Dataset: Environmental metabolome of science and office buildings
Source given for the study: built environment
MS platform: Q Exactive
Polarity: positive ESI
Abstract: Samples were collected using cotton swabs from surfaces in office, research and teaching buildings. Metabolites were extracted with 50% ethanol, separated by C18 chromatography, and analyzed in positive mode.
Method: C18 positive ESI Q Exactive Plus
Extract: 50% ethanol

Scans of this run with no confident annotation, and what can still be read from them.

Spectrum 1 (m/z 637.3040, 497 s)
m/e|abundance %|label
57.0702|32.3|C4H9+
69.0698|14.0|C5H9+
81.0698|14.9|C6H9+
83.0490|22.0|C5H7O+
83.0854|17.0|C6H11+
95.0851|18.8|C7H11+
107.0853|6.4|C8H11+
109.1011|13.0|C8H13+
121.1010|6.6|C9H13+
125.0957|6.2|C8H13O+
147.1167|31.4|C11H15+
239.0467|15.5|C11H12O4P+
283.2631|26.0|C18H35O2+
309.2802|25.5|
337.0235|74.6|C11H15O8P2+
393.0867|45.8|C15H23O8P2+
469.1188|25.2|
525.1782|62.1|C25H35O8P2+ loss of C8H16
581.1556|6.7|
581.2415|100.0|C29H43O8P2+ loss of C4H8
582.2422|25.0|
637.3004|31.1|C33H51O8P2+ precursor
Assignment: Tentatively CC(C)(C)c1ccc(OP2(=O)OCC3(CO2)COP(=O)(Oc2ccc(C(C)(C)C)cc2C(C)(C)C)OC3)c(C(C)(C)C)c1 (C33H50O8P2, [M+H]+).
Ranked candidates for C33H50O8P2 [M+H]+: CC(C)(C)c1ccc(OP2(=O)OCC3(CO2)COP(=O)(Oc2ccc(C(C)(C)C)cc2C(C)(C)C)OC3)c(C(C)(C)C)c1 61% | other 39%

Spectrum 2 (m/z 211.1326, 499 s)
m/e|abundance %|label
67.0543|12.9|C5H7+ loss of C7H12O3
69.0699|13.3|C5H9+ loss of C7H10O3
71.0491|12.1|C4H7O+ loss of C8H12O2
81.0698|22.5|C6H9+ loss of C6H10O3
83.0854|21.1|C6H11+ loss of C6H8O3
93.0698|14.2|C7H9+ loss of C5H10O3
95.0854|33.0|C7H11+ loss of C5H8O3
97.0648|15.1|C6H9O+ loss of C6H10O2
99.0440|29.4|C5H7O2+ loss of C7H12O
105.0335|37.6|C7H5O+ loss of C5H14O2
107.0854|14.8|C8H11+ loss of C4H8O3
109.1012|24.5|C8H13+ loss of C4H6O3
119.0854|14.0|C9H11+ loss of C3H8O3
133.1010|25.2|C10H13+ loss of C2H6O3
135.1166|14.4|C10H15+ loss of C2H4O3
147.1165|13.2|C11H15+ loss of CH2O2 + H2O
149.0595|65.9|C9H9O2+ loss of C3H10O
153.0908|12.4|C9H13O2+ loss of C3H6O
170.0962|100.0|
175.1481|36.9|
193.1220|12.4|C12H17O2+ loss of H2O
193.1587|18.2|
Assignment: Likely formula C12H18O3 ([M+H]+, ion C12H19O3+).

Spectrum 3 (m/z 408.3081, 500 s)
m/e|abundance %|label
57.0701|38.6|C4H9+
71.0855|17.4|C5H11+
81.0185|100.0|CH5O4+
81.0699|16.8|C6H9+
89.0594|26.0|
93.0697|9.1|C7H9+
94.0262|39.6|C3H5NNaO+
95.0855|20.1|C7H11+
107.0859|13.4|C8H11+
108.0420|8.8|C4H7NNaO+
109.1009|8.0|C8H13+
121.1008|7.9|C9H13+
133.0854|7.6|
136.0736|8.9|C6H11NNaO+
150.0886|13.9|C7H13NNaO+
156.1382|16.8|C9H18NO+
164.1046|16.7|C8H15NNaO+
178.1199|14.2|C9H17NNaO+
236.1607|15.5|
250.1774|75.2|C13H25NNaO2+ loss of C9H18O2
257.0439|76.4|
266.1721|19.1|C13H25NNaO3+ loss of C9H18O
Assignment: Likely formula C22H43NO4 ([M+Na]+, ion C22H43NNaO4+).

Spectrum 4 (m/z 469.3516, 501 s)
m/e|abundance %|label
55.0545|24.2|C4H7+
57.0701|41.8|C4H9+
67.0543|16.0|C5H7+
69.0699|29.6|C5H9+
71.0855|40.1|C5H11+
81.0698|35.4|C6H9+
83.0854|100.0|C6H11+
85.1012|27.3|C6H13+
93.0698|10.6|C7H9+
95.0854|45.4|C7H11+
97.1012|26.4|C7H13+
107.0856|11.0|C8H11+
109.1010|22.5|C8H13+
111.0804|45.0|C7H11O+
121.1009|8.7|C9H13+
123.1164|13.2|C9H15+
125.0959|18.3|C8H13O+
139.0751|8.3|C8H11O2+
157.0857|14.7|C8H13O3+
175.0964|61.4|C8H15O4+
189.1115|12.9|C9H17O4+
213.1115|19.4|C11H17O4+
Assignment: Ion formula probably C27H49O6+.

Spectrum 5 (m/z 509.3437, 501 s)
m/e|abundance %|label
57.0701|5.9|C4H9+
67.0543|1.4|C5H7+
69.0701|1.6|C5H9+
71.0854|5.0|C5H11+
81.0697|5.1|C6H9+
83.0854|3.4|C6H11+
85.1010|3.3|C6H13+
89.0594|3.2|
93.0697|1.4|C7H9+
95.0852|5.3|C7H11+
97.1011|1.8|C7H13+
99.0438|1.8|C5H7O2+
107.0854|2.1|C8H11+
109.1009|3.9|C8H13+
119.0858|1.6|C9H11+
121.1005|1.6|C9H13+
125.0599|1.5|C7H9O2+
125.0961|1.5|C8H13O+
197.0783|21.8|C8H14NaO4+
283.2631|8.0|C18H35O2+
313.2740|5.9|C19H37O3+ loss of C8H13NaO4
509.3425|100.0|C27H50NaO7+ precursor
Assignment: Likely formula C27H50O7 ([M+Na]+, ion C27H50NaO7+).

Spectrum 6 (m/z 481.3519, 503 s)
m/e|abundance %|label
57.0702|26.6|C4H9+
67.0544|19.6|C5H7+
69.0700|20.3|C5H9+
70.0343|22.5|
71.0856|22.9|C5H11+
81.0698|32.3|C6H9+
83.0854|34.4|C6H11+
89.0597|18.5|
95.0489|24.4|C6H7O+
95.0857|41.6|C7H11+
97.0647|33.8|C6H9O+
97.1012|19.4|C7H13+
99.0441|28.0|C5H7O2+
109.0647|18.4|C7H9O+
109.1011|21.9|C8H13+
123.1167|17.6|C9H15+
125.0599|31.4|C7H9O2+
147.0802|19.8|C10H11O+
165.0903|15.4|C10H13O2+
207.1010|27.6|C12H15O3+
225.1120|27.3|C12H17O4+
481.3498|100.0|C28H49O6+ precursor
Assignment: Ion formula probably C28H49O6+. This scan alone may not settle the call.

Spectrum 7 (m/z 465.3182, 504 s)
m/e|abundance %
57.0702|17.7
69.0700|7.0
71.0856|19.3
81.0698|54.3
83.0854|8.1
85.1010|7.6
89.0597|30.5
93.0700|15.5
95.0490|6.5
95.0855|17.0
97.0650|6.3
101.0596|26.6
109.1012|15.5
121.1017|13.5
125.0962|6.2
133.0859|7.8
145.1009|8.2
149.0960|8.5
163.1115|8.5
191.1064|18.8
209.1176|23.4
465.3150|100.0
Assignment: Small ions: 163.1115 C11H15O+, 149.0960 C10H13O+, 145.1009 C11H13+, 133.0859 C6H13O3+, 125.0962 C8H13O+, 109.1012 C8H13+, 101.0596 C5H9O2+, 97.0650 C6H9O+, 95.0855 C7H11+, 95.0490 C6H7O+, 93.0700 C7H9+, 89.0597 C4H9O2+, 85.1010 C6H13+, 83.0854 C6H11+, 81.0698 C6H9+, 71.0856 C5H11+, 69.0700 C5H9+, 57.0702 C4H9+. Possible markers: 89.0597 (polyethylene glycol unit). Ranked ion formulas (unconfirmed): C25H46NaO6+, score 0.09. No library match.

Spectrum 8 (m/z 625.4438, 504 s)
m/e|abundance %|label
55.0546|10.5|C4H7+
57.0701|19.8|C4H9+
69.0699|42.8|C5H9+
81.0698|39.1|C6H9+
83.0854|21.4|C6H11+
89.0596|27.3|
93.0700|24.4|C7H9+
95.0854|40.8|C7H11+
97.1011|28.5|C7H13+
105.0698|22.0|C8H9+
107.0856|35.2|C8H11+
109.1011|40.0|C8H13+
121.1013|26.1|C9H13+
133.1014|11.1|C10H13+
135.0806|11.0|C9H11O+
137.1324|32.0|C10H17+
145.1011|11.9|C11H13+
147.1169|20.9|C11H15+
283.2626|79.7|C18H35O2+
437.3398|30.7|C30H45O2+ loss of C9H16O4
607.4339|28.0|C39H59O5+ loss of H2O
625.4476|100.0|C39H61O6+ precursor
Assignment: Ion formula probably C39H61O6+.

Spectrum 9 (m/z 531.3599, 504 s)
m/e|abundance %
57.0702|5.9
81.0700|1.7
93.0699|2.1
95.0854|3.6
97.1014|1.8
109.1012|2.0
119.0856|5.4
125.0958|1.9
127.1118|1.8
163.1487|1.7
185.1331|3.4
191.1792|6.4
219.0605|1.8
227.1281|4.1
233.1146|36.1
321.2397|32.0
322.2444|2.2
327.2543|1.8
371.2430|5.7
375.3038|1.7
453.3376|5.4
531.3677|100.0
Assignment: Small ions: 127.1118 C8H15O+, 125.0958 C8H13O+, 119.0856 C9H11+, 109.1012 C8H13+, 95.0854 C7H11+, 93.0699 C7H9+, 57.0702 C4H9+. No confident formula. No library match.

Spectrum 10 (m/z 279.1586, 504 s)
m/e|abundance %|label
57.0701|16.1|C4H9+
67.0545|7.0|C5H7+
71.0856|6.1|C5H11+
81.0698|10.1|C6H9+ loss of C10H14O4
90.9765|3.0|
93.0699|6.5|C7H9+ loss of C9H14O4
95.0855|9.2|C7H11+ loss of C9H12O4
105.0698|5.5|C8H9+ loss of C8H14O4
107.0858|4.8|C8H11+ loss of C8H12O4
109.0648|7.8|C7H9O+ loss of C9H14O3
109.1012|5.7|C8H13+ loss of C8H10O4
119.0860|3.0|
123.0806|3.4|
123.1166|3.2|
131.0492|3.3|
149.0232|100.0|C8H5O3+ loss of C8H18O
151.1118|5.9|C10H15O+ loss of C6H8O3
173.1325|3.0|
211.0759|7.9|
219.0564|5.7|
225.0908|9.5|
237.0911|9.0|
Assignment: Likely formula C16H22O4 ([M+H]+, ion C16H23O4+).
Ranked candidates for C16H22O4 [M+H]+: MEHP, CCCCC(CC)COC(=O)c1ccccc1C(=O)O 30% | Dibutyl phthalate, CCCCOC(=O)c1ccccc1C(=O)OCCCC 8% | Diisobutyl phthalate, CC(C)COC(=O)c1ccccc1C(=O)OCC(C)C 7% | Octyl hydrogen phthalate, CCCCCCCCOC(=O)c1ccccc1C(=O)O 4% | other 51%

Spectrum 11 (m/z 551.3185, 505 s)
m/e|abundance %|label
57.0700|2.9|C4H9+
67.0541|1.2|C5H7+
69.0698|1.6|C5H9+
71.0851|0.9|C5H11+
81.0696|1.0|C6H9+
83.0854|1.7|C6H11+
95.0853|2.9|C7H11+
97.1011|1.0|C7H13+
109.1010|1.5|C8H13+
119.0854|0.9|C9H11+
133.1009|1.6|C10H13+
283.2611|1.0|
298.3452|1.4|
393.1858|1.0|
449.2502|16.8|C23H38NaO7+ loss of C5H10O2
450.2542|1.6|
451.2650|4.3|C23H40NaO7+ loss of C5H8O2
477.2442|11.0|C24H38NaO8+ loss of C4H10O
478.2446|1.2|
495.2523|3.7|
509.3552|3.9|
551.3160|100.0|C28H48NaO9+ precursor
Assignment: Ion formula probably C28H48NaO9+.

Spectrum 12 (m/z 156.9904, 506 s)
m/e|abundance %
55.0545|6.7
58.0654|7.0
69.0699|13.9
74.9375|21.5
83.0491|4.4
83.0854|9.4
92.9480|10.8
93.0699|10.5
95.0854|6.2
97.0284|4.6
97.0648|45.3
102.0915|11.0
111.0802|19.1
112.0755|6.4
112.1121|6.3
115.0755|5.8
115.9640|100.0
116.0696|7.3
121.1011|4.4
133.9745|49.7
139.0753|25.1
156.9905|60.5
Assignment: No confident formula. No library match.

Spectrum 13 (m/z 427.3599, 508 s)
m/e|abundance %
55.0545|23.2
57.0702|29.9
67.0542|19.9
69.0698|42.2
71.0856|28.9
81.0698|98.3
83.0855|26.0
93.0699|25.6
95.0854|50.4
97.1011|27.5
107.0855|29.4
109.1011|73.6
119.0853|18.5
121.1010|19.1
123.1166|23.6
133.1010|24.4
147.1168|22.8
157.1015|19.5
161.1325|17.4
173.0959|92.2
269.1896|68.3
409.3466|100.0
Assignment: Small ions: 161.1325 C12H17+, 157.1015 C12H13+, 147.1168 C11H15+, 133.1010 C10H13+, 123.1166 C9H15+, 121.1010 C9H13+, 119.0853 C9H11+, 109.1011 C8H13+, 107.0855 C8H11+, 97.1011 C7H13+, 95.0854 C7H11+, 93.0699 C7H9+, 83.0855 C6H11+, 81.0698 C6H9+, 71.0856 C5H11+, 69.0698 C5H9+, 67.0542 C5H7+, 57.0702 C4H9+, 55.0545 C4H7+. No confident formula. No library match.

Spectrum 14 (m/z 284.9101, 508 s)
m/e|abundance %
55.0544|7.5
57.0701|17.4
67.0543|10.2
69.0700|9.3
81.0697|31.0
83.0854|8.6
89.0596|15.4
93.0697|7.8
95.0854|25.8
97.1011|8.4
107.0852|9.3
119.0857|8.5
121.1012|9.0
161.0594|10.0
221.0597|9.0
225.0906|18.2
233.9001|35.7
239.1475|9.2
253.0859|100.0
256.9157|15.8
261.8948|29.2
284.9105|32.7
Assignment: Likely inorganic or metal-containing ion. This scan alone may not settle the call.

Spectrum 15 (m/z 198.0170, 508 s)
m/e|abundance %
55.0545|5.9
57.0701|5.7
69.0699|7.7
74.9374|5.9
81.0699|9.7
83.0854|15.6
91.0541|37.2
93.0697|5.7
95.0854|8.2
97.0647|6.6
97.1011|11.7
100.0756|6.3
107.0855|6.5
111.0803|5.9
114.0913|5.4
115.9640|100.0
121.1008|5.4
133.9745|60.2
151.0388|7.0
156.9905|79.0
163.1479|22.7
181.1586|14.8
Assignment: No confident formula. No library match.

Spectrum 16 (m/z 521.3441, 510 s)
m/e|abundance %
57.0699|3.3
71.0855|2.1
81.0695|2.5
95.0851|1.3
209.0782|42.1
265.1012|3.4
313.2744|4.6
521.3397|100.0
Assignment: Small ions: 81.0695 C6H9+, 57.0699 C4H9+. No confident formula. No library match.

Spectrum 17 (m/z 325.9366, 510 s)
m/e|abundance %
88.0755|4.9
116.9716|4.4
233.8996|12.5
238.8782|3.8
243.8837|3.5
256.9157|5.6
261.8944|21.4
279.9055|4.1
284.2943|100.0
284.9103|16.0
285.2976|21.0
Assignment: Likely inorganic or metal-containing ion.

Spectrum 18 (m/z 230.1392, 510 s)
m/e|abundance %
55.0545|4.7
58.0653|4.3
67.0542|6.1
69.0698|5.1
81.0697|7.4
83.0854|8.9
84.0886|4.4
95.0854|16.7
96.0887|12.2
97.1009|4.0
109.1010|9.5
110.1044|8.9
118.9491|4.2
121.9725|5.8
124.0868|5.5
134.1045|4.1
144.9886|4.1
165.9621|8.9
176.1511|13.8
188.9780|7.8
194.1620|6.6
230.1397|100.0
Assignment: Ion formula probably C12H16N5+. This spectrum alone may not be enough to confirm it.

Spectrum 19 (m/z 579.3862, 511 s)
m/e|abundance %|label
57.0700|4.8|C4H9+
67.0540|1.6|C5H7+
69.0698|1.8|C5H9+
71.0854|2.2|C5H11+
77.1030|1.4|
81.0698|2.4|C6H9+
93.0696|1.5|C7H9+
95.0488|1.4|C6H7O+
95.0851|5.0|C7H11+
107.0850|1.7|C8H11+
109.1009|2.3|C8H13+
121.1009|1.4|C9H13+
163.1112|1.2|
235.0007|1.6|
262.9939|2.6|
267.1198|31.2|C12H20NaO5+
268.1227|1.2|
307.1479|1.2|
313.2712|2.3|
323.1444|6.8|
323.1794|1.4|
579.3839|100.0|C31H56NaO8+ precursor
Assignment: Ion formula probably C31H56NaO8+.

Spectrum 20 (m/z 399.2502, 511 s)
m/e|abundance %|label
55.0545|23.4|C4H7+
57.0701|73.7|C4H9+
69.0700|29.3|C5H9+
71.0855|17.4|C5H11+
81.0699|16.5|C6H9+
83.0854|33.9|C6H11+
85.1011|10.6|C6H13+
95.0855|19.3|C7H11+
97.0647|60.1|C6H9O+
98.9840|12.4|H4O4P+
101.0960|38.6|C6H13O+
109.1012|15.3|C8H13+
115.0751|10.6|C6H11O2+
125.0596|51.6|C7H9O2+
143.0102|13.3|C2H8O5P+
143.0702|35.0|C7H11O3+
199.0727|100.0|C6H16O5P+
239.2358|9.2|C16H31O+ loss of C2H9O6P
299.1613|54.7|C12H28O6P+ loss of C6H12O
311.2928|11.8|
372.2066|11.4|
399.2507|11.5|C18H40O7P+ precursor
Assignment: Tentatively Tri(butoxyethyl)phosphate, CCCCOCCOP(=O)(OCCOCCCC)OCCOCCCC (C18H39O7P, [M+H]+). This scan alone may not settle the call.
Ranked candidates for C18H39O7P [M+H]+: Tri(butoxyethyl)phosphate, CCCCOCCOP(=O)(OCCOCCCC)OCCOCCCC 62% | tris[2-(2-methylpropoxy)ethyl] phosphate, CC(C)COCCOP(=O)(OCCOCC(C)C)OCCOCC(C)C 3% | tris(2-butan-2-yloxyethyl) phosphate, CCC(C)OCCOP(=O)(OCCOC(C)CC)OCCOC(C)CC 3% | other 32%

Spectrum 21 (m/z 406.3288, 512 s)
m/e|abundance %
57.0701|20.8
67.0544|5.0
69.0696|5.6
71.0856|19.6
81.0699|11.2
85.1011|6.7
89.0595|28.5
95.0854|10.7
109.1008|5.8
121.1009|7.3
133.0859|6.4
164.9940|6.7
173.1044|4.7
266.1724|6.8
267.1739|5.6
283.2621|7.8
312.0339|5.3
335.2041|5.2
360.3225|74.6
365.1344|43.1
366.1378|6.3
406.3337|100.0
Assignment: Precursor loses CH2O2 to 360.3225. Small ions: 133.0859 C6H13O3+, 121.1009 C9H13+, 109.1008 C8H13+, 95.0854 C7H11+, 89.0595 C4H9O2+, 85.1011 C6H13+, 81.0699 C6H9+, 71.0856 C5H11+, 69.0696 C5H9+, 67.0544 C5H7+, 57.0701 C4H9+. Possible markers: 89.0595 (polyethylene glycol unit). No confident formula. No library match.

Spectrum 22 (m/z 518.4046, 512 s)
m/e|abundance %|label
55.0546|5.9|C4H7+
57.0701|15.2|C4H9+
67.0544|5.7|C5H7+
71.0855|12.8|C5H11+
81.0698|9.9|C6H9+
83.0855|15.0|C6H11+
85.1010|10.0|C6H13+
95.0855|13.5|C7H11+
97.1011|24.9|C7H13+
107.0854|7.9|C8H11+
109.1007|10.1|C8H13+
123.1165|9.6|C9H15+
125.0958|41.3|C8H13O+
135.0805|6.8|C9H11O+
171.1014|6.9|C9H15O3+
189.1119|50.8|C9H17O4+
227.1273|84.3|C12H19O4+
228.1304|6.9|
245.1377|71.0|C12H21O5+
313.2731|100.0|C19H37O3+
314.2776|14.2|
483.3672|37.5|C28H51O6+ loss of H2O + NH3
Assignment: Ion formula probably C28H56NO7+.
